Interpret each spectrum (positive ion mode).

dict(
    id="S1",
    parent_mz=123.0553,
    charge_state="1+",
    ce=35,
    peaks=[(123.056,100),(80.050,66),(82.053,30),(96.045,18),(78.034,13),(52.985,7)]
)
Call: Tentatively Nicotinamide, NC(=O)c1cccnc1 or a related isomer (C6H6N2O, [M+H]+). (p = 0.53) The spectrum may be mixed. Retention time: 211 s.
Peak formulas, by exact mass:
- 78.034: C5H4N+ (loss of CH3NO)
- 80.050: C5H6N+ (loss of HNCO)
- 96.045: C5H6NO+ (loss of HCN)
- 123.056: precursor
Structure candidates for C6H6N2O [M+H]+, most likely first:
- Nicotinamide, NC(=O)c1cccnc1 (49%)
- Isonicotinamide, NC(=O)c1ccncc1 (19%)
- something else (32%)

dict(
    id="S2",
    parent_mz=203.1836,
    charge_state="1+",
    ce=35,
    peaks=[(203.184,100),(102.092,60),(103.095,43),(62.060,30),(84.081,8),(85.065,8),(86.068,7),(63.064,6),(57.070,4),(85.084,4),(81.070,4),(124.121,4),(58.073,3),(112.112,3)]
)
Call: Composition C11H24NO2+; not identified further. Likely class: Piperidines. The selected precursor is its M+1 isotope peak. (p = 0.98). Retention time: 215 s.

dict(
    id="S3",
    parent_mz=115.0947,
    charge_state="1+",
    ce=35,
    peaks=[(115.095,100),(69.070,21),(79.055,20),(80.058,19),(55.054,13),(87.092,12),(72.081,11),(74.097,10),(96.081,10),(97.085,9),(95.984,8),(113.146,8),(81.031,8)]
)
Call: Tentatively Caprolactam, OC1=NCCCCC1 (C6H11NO, [M+H]+). The selected precursor is its M+1 isotope peak. (p = 0.68) The spectrum may be mixed. Retention time: 214 s.

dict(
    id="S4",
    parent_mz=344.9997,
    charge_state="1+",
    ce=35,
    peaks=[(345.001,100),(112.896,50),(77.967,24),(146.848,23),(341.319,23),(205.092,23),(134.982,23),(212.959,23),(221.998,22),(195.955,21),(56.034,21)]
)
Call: Likely inorganic or metal-containing ion. (p = 0.65). Retention time: 214 s.

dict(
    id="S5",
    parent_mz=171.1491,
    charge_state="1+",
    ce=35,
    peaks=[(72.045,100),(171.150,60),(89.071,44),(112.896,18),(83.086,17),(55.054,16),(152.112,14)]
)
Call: Tentatively 3-Cyclohexyl-1,1-dimethylurea, CN(C)C(=O)NC1CCCCC1 (C9H18N2O, [M+H]+). (p = 0.60). Retention time: 214 s.
Peak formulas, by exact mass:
- 55.054: C4H7+ (loss of C5H12N2O)
- 72.045: C3H6NO+ (loss of C6H13N)
- 83.086: C6H11+ (loss of C3H8N2O)
- 89.071: C3H9N2O+ (loss of C6H10)
- 171.150: precursor
Structure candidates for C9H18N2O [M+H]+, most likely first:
- 3-Cyclohexyl-1,1-dimethylurea, CN(C)C(=O)NC1CCCCC1 (60%)
- N,N,4,4,6-pentamethyl-5,6-dihydro-1,3-oxazin-2-amine, CC1CC(C)(C)N=C(N(C)C)O1 (5%)
- something else (35%)

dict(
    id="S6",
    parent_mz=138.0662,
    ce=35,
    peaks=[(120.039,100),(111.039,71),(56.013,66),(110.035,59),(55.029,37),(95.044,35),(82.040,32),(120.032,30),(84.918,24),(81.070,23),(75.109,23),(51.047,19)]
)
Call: Tentative composition C6H8N3O+. The spectrum may be mixed. Retention time: 210 s.

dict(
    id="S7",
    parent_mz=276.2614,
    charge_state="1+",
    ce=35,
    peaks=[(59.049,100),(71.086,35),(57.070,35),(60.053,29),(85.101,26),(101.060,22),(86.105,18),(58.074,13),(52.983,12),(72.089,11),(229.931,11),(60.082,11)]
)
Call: Ion C16H35O3+, likely [M+H]+ of C16H34O3; structure open. The selected precursor is its M+1 isotope peak. (p = 0.91). Retention time: 212 s.

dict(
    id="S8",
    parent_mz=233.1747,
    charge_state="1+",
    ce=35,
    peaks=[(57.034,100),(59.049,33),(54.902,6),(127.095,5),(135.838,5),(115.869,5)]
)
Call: Tentative composition C12H25O4+. (p = 0.90). Retention time: 210 s.
Peak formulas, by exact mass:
- 57.034: C3H5O+ (loss of C9H20O3)
- 59.049: C3H7O+ (loss of C9H18O3)
Structure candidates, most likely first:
- Tetrapropylene glycol, CC(O)COC(C)COC(C)COC(C)CO as [M+H-H2O]+ (6%)
- 3-[3-(3-prop-2-enoxypropoxy)propoxy]propan-1-ol, C=CCOCCCOCCCOCCCO as [M+H]+ (4%)
- CC=COC(C)COCC(C)OCC(C)O as [M+H]+ (in silico) (3%)
- something else (87%)

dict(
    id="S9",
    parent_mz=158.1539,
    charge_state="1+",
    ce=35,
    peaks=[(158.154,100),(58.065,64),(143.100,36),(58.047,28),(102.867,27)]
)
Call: Composition C9H20NO+; not identified further. Retention time: 214 s.

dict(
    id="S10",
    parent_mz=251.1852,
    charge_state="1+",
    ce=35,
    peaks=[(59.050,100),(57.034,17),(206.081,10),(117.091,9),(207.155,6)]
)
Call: [M+H]+ of C12H26O5, probably Tetrapropylene glycol, CC(O)COC(C)COC(C)COC(C)CO. Likely class: Organooxygen compounds. (p = 0.71). Retention time: 213 s.
Peak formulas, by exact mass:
- 57.034: C3H5O+ (loss of C9H22O4)
- 59.050: C3H7O+ (loss of C9H20O4)
- 117.091: C6H13O2+ (loss of C6H14O3)
Structure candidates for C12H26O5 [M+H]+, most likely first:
- Tetrapropylene glycol, CC(O)COC(C)COC(C)COC(C)CO (71%)
- CC(O)COC(C)COCC(C)OCC(C)O (3%)
- something else (26%)

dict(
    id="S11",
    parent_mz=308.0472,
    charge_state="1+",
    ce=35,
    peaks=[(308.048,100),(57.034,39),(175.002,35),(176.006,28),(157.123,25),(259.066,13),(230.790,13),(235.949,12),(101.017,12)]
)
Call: Tentative composition C10H12KN4O5+. The selected precursor is its M+1 isotope peak. Retention time: 210 s.

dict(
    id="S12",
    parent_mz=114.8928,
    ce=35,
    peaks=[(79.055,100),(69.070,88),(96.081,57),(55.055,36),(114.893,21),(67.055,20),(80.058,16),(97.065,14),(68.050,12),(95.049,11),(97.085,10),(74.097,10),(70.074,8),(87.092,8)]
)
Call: Unknown. The spectrum may be mixed. Retention time: 210 s.

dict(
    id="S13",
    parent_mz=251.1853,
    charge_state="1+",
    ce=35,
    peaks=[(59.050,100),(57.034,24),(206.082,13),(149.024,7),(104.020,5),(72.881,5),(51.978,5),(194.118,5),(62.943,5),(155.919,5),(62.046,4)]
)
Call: Tentatively Tetrapropylene glycol, CC(O)COC(C)COC(C)COC(C)CO (C12H26O5, [M+H]+). (p = 0.65). Retention time: 209 s.
Peak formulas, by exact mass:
- 57.034: C3H5O+ (loss of C9H22O4)
- 59.050: C3H7O+ (loss of C9H20O4)
Structure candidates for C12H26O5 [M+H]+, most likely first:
- Tetrapropylene glycol, CC(O)COC(C)COC(C)COC(C)CO (65%)
- CC(O)COC(C)COCC(C)OCC(C)O (3%)
- something else (32%)

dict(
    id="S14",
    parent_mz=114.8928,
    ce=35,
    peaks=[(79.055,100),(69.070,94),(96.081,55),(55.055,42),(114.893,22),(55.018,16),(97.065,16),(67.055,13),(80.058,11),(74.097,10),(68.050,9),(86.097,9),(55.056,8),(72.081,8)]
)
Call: No annotation. The spectrum may be mixed. Retention time: 216 s.

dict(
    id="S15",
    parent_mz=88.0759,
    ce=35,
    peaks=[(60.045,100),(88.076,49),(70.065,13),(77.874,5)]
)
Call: Ion C4H10NO+, likely [M+H]+ of C4H9NO; structure open. (p = 0.84). Retention time: 217 s.
Peak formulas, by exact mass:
- 60.045: C2H6NO+ (loss of C2H4)
- 70.065: C4H8N+ (loss of H2O)
- 88.076: precursor
Structure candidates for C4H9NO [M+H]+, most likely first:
- N-ethylacetamide, CCNC(C)=O (30%)
- Butyramide, CCCC(N)=O (15%)
- something else (55%)

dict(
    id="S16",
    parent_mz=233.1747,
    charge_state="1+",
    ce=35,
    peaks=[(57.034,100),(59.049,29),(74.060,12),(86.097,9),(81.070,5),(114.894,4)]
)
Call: Ion C12H25O4+, likely [M+H]+ of C12H24O4; structure open. This scan alone may not settle the call. (p = 0.85). Retention time: 215 s.
Peak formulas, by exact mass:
- 57.034: C3H5O+ (loss of C9H20O3)
- 59.049: C3H7O+ (loss of C9H18O3)
- 81.070: C6H9+ (loss of C6H16O4)

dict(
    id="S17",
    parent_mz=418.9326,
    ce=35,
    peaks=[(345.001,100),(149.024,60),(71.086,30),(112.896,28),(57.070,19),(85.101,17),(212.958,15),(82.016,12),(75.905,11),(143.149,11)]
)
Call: Low-mass fragments fit 85.101 C6H13+, 71.086 C5H11+, 57.070 C4H9+. Retention time: 217 s.

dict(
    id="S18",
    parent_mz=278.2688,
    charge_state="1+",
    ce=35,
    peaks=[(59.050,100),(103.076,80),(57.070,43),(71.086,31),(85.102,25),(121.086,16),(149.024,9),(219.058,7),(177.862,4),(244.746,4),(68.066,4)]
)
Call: Tentatively 1-[2-(2-methoxyethoxy)ethoxy]decane, CCCCCCCCCCOCCOCCOC or a related isomer (C15H32O3, [M+NH4]+). (p = 0.52). Retention time: 213 s.
Peak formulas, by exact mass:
- 57.070: C4H9+
- 59.050: C3H7O+
- 71.086: C5H11+
- 85.102: C6H13+ (loss of C9H23NO3)
- 103.076: C5H11O2+ (loss of C10H25NO)
- 121.086: C5H13O3+ (loss of C10H23N)
Structure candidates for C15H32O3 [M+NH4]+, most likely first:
- 1-[2-(2-methoxyethoxy)ethoxy]decane, CCCCCCCCCCOCCOCCOC (52%)
- 2-(1-decoxypropan-2-yloxy)ethanol, CCCCCCCCCCOCC(C)OCCO (4%)
- something else (44%)

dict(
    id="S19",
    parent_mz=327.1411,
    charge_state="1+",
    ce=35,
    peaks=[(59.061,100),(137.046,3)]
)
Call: Ranked ion formulas (unconfirmed): C12H19N6O5+ 0.33. Low-mass fragments fit 59.061 C2H7N2+. Retention time: 212 s.

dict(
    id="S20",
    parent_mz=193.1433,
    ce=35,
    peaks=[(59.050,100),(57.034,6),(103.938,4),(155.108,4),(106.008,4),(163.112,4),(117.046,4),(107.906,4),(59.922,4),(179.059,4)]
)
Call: Tentative composition C9H21O4+. (p = 0.73). Retention time: 213 s.
Peak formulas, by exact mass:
- 57.034: C3H5O+ (loss of C6H16O3)
- 59.050: C3H7O+ (loss of C6H14O3)
Structure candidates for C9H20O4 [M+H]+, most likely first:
- 2-[2-(2-hydroxypropoxy)propoxy]propan-1-ol, CC(O)COC(C)COC(C)CO (26%)
- CC(CO)OCCCOCCCO (in silico) (3%)
- something else (71%)

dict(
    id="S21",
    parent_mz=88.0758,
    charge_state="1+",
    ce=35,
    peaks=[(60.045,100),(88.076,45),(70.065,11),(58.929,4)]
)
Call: Ion C4H10NO+, likely [M+H]+ of C4H9NO; structure open. (p = 0.83). Retention time: 212 s.
Peak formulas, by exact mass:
- 60.045: C2H6NO+ (loss of C2H4)
- 70.065: C4H8N+ (loss of H2O)
- 88.076: precursor
Structure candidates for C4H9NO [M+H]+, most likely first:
- N-ethylacetamide, CCNC(C)=O (30%)
- Butyramide, CCCC(N)=O (13%)
- [(2S,3S)-3-methylaziridin-2-yl]methanol, CC1NC1CO (in silico) (3%)
- something else (54%)

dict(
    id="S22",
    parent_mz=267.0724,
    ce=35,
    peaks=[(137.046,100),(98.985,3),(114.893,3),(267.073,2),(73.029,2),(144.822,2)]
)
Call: Ion C10H11N4O5+, likely [M+H]+ of C10H10N4O5; structure open. (p = 0.79). Retention time: 212 s.
Peak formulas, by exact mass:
- 137.046: C5H5N4O+ (loss of C5H6O4)
- 267.073: precursor
Structure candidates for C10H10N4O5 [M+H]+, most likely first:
- O=CC(CO)OC(C=O)n1cnc2c(=O)[nH]cnc21 (15%)
- 5'-dehydroinosine, O=CC1OC(n2cnc3c(O)ncnc32)C(O)C1O (3%)
- something else (82%)

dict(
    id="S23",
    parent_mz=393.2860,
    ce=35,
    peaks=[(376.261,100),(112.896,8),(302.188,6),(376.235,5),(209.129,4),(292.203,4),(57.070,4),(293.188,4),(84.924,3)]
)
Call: Tentatively CC(C)(C)C(=O)Nc1cc(NC(=O)C(C)(C)C)cc(NC(=O)C(C)(C)C)c1 or a related isomer (C21H33N3O3, [M+NH4]+). (p = 0.51). Retention time: 212 s.
Peak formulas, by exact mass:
- 376.261: C21H34N3O3+ (loss of NH3)
Structure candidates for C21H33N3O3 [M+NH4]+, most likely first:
- CC(C)(C)C(=O)Nc1cc(NC(=O)C(C)(C)C)cc(NC(=O)C(C)(C)C)c1 (36%)
- something else (64%)

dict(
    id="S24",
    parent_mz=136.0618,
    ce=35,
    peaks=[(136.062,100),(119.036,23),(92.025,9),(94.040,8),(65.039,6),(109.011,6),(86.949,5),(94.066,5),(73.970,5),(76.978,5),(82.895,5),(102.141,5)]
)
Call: Composition C5H6N5+; not identified further. Retention time: 208 s.

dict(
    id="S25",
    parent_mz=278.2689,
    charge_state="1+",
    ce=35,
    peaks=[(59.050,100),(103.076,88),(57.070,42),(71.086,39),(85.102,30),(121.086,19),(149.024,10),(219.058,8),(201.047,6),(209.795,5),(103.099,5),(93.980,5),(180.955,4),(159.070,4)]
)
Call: Tentatively 1-[2-(2-methoxyethoxy)ethoxy]decane, CCCCCCCCCCOCCOCCOC or a related isomer (C15H32O3, [M+NH4]+). Likely class: Organooxygen compounds. (p = 0.52). Retention time: 208 s.
Peak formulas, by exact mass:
- 57.070: C4H9+
- 59.050: C3H7O+
- 71.086: C5H11+
- 85.102: C6H13+ (loss of C9H23NO3)
- 103.076: C5H11O2+ (loss of C10H25NO)
- 121.086: C5H13O3+ (loss of C10H23N)
Structure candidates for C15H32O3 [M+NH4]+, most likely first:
- 1-[2-(2-methoxyethoxy)ethoxy]decane, CCCCCCCCCCOCCOCCOC (52%)
- 2-(1-decoxypropan-2-yloxy)ethanol, CCCCCCCCCCOCC(C)OCCO (4%)
- something else (44%)

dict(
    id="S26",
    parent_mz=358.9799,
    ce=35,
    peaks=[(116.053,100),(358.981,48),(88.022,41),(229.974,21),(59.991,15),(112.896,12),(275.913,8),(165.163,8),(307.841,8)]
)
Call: Probably not a sample metabolite as such: aluminium adduct ion, AlC15H8O7S+. (p = 0.62). Retention time: 211 s.

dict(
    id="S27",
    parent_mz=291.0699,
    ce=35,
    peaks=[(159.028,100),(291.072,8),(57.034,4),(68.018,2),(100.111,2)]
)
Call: Ion C10H12N4NaO5+, likely [M+Na]+ of C10H12N4O5; structure open. This scan alone may not settle the call. (p = 0.71). Retention time: 210 s.
Peak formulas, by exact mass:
- 159.028: C5H4N4NaO+ (loss of C5H8O4)
- 291.072: precursor
Structure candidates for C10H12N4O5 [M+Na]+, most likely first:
- Inosine, O=c1nc[nH]c2c1ncn2C1OC(CO)C(O)C1O (35%)
- Allopurinol riboside, OCC1OC(n2ncc3c(O)ncnc32)C(O)C1O (3%)
- something else (62%)

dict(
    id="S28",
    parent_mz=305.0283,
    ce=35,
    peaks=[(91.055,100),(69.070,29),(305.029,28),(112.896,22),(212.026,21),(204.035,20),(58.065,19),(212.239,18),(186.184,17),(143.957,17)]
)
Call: Tentative composition C10H10KN4O5+. Another ion of the same compound would help confirm this. Retention time: 209 s.

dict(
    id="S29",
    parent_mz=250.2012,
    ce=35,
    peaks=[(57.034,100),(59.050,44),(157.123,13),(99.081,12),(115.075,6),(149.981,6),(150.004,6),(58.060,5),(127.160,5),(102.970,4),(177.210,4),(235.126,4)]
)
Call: Tentative composition C12H28NO4+. (p = 0.67). Retention time: 211 s.
Peak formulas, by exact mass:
- 57.034: C3H5O+ (loss of C9H23NO3)
- 59.050: C3H7O+ (loss of C9H21NO3)
- 99.081: C6H11O+ (loss of C6H17NO3)
- 115.075: C6H11O2+ (loss of C6H17NO2)
- 157.123: C9H17O2+ (loss of C3H11NO2)
Structure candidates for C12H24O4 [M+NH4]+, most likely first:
- C=CCOCC(C)OCC(C)OCC(C)O (31%)
- 2-[2-(2-prop-2-enoxypropoxy)propoxy]propan-1-ol, C=CCOC(C)COC(C)COC(C)CO (5%)
- something else (64%)

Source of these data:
Species: Vibrio cholerae
Instrument: Thermo Fusion Orbitrap
Material: bacterial cells
Strain: N16961 background
Genotype: wild type
Method: hilic pos
Sample: sample source: Bacterial origin
Title: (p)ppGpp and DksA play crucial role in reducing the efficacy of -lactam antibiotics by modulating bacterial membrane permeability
